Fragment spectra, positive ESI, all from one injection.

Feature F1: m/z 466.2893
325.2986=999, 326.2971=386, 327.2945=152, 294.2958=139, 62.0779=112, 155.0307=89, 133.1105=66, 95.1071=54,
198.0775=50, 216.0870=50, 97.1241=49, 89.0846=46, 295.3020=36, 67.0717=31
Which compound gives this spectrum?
Probably LPE 17:1, C22H44NO7P, as [M+H]+. This scan alone may not settle the call. Confidence 0.85. RT 2.2 min.
Fragment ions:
- 198.0775: C9H12NO4+

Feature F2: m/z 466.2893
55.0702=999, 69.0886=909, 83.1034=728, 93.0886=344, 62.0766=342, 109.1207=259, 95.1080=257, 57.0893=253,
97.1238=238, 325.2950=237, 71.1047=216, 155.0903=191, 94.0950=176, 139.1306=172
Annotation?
Ion formula C22H45NO7P+; adduct and structure open. This scan alone may not settle the call. Much of the strong signal is not assigned to this ion. RT 2.2 min.

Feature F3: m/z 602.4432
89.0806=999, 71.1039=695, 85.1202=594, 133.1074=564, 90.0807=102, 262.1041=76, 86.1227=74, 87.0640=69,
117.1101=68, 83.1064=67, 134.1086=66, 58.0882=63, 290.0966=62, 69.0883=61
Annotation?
Best ion formula, uncertain: C29H64NO11+. This scan alone may not settle the call. RT 2.2 min.

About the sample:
Species: Antarctic bacteria
Acquired on: Agilent QTOF
Treatment: untreated control
Medium: CGA
Title: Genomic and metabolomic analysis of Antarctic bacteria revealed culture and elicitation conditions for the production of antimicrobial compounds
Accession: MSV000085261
